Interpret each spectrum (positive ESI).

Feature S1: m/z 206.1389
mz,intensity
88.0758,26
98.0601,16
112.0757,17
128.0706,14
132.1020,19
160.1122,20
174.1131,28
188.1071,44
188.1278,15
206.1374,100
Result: Ion formula C9H20NO4+; adduct and structure open. Confidence 0.95. Eluted at 0.7 min.
Peaks: 206.1374 precursor; 188.1278 C9H18NO3+; 174.1131 C8H16NO3+; 132.1020 C6H14NO2+; 128.0706 C6H10NO2+; 112.0757 C6H10NO+; 98.0601 C5H8NO+; 88.0758 C4H10NO+

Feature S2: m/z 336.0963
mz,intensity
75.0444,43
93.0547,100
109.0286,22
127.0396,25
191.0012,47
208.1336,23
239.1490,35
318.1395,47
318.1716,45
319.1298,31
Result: Tentatively O=S(=O)(O)CC1OC(OCC(O)CO)C(O)C(O)C1O or a related isomer (C9H18O10S, [M+NH4]+). Confidence 0.51. Eluted at 0.7 min.
Ranked candidates for C9H18O10S [M+NH4]+: O=S(=O)(O)CC1OC(OCC(O)CO)C(O)C(O)C1O (16%); O=S(=O)(O)CC1OC(OC(CO)CO)C(O)C(O)C1O (3%); other (81%)
Peaks: 191.0012 C6H7O5S+; 127.0396 C6H7O3+; 109.0286 C6H5O2+; 93.0547 C3H9O3+; 75.0444 C3H7O2+

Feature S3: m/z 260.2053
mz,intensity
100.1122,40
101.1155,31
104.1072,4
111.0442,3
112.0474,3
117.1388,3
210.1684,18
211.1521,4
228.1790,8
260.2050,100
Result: Ion formula C13H27N2O3+; adduct and structure open. The selected precursor is its M+1 isotope peak. Eluted at 0.8 min.

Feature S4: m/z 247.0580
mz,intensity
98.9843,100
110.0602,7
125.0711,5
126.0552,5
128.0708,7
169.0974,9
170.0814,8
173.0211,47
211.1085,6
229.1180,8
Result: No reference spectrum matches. Ranked ion formulas (unconfirmed): C6H16O8P+ 0.28. By mass alone: 170.0814 C8H12NO3+, 128.0708 C6H10NO2+, 110.0602 C6H8NO+. Eluted at 0.8 min.

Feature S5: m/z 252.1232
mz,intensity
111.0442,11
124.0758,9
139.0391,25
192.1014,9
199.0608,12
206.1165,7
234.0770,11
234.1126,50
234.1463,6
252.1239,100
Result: C13H18NO4+; most likely C13H17NO4 as [M+H]+. No structure assigned. Confidence 0.84. Eluted at 1.6 min.
Peaks: 252.1239 precursor; 234.1126 C13H16NO3+; 192.1014 C11H14NO2+; 139.0391 C7H7O3+; 124.0758 C7H10NO+; 111.0442 C6H7O2+

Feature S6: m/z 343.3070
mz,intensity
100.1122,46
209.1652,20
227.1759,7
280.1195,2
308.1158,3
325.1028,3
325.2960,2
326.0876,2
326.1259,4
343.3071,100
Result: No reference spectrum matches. Ranked ion formulas (unconfirmed): C18H39N4O2+ 0.62. The first would be C18H38N4O2 as [M+H]+. If C18H39N4O2+: assigned ions: 325.2960 C18H37N4O+, 227.1759 C12H23N2O2+, 100.1122 C6H14N+. Eluted at 1.7 min.

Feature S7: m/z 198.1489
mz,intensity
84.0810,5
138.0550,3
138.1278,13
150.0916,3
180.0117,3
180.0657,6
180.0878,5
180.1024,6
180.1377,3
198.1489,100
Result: Ion formula C11H20NO2+; adduct and structure open. Eluted at 2.2 min.

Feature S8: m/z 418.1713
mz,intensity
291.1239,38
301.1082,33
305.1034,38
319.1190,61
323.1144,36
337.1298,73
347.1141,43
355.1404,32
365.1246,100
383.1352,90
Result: C18H28NO10+; most likely C18H24O10 as [M+NH4]+. No structure assigned. Eluted at 3.7 min.

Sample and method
Source given for the study: Ocean Environmental Samples
MS platform: Q Exactive
Study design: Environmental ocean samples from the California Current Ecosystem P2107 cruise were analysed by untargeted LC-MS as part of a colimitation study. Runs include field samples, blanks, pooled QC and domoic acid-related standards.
Method: Q Exactive
Data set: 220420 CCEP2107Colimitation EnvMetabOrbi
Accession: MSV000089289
